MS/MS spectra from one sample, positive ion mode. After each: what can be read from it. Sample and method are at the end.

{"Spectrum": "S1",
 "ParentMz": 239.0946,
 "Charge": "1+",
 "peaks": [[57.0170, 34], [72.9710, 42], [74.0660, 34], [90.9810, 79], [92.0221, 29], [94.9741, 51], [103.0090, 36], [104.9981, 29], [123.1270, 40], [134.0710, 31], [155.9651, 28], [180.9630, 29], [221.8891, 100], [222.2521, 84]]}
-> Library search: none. No formula scored well. RT 113 s.

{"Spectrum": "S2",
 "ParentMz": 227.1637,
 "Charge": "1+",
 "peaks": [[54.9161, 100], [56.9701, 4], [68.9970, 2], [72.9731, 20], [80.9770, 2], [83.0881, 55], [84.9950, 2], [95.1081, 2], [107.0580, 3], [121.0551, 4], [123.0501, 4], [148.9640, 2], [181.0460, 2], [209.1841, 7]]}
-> The ion is C13H23O3+. A better scan would help confirm this. Some main peaks are unassigned, so the spectrum may be mixed. RT 112 s.

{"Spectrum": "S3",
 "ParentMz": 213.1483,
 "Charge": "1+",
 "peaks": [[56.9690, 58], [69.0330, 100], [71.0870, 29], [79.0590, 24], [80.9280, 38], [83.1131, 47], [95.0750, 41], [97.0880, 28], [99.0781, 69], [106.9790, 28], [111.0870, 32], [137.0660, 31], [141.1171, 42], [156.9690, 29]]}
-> Best ion formula, uncertain: C12H21O3+. Some main peaks are unassigned, so the spectrum may be mixed. RT 113 s.

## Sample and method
Species: Homo sapiens
Acquired on: Orbitrap Eclipse
Method: MS/MS in quadrupole linear ion trap
Material: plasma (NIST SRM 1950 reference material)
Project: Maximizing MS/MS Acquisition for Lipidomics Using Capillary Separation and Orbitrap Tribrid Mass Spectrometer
Keywords: lipidomics, nanoLC, tribrid instrument
Repository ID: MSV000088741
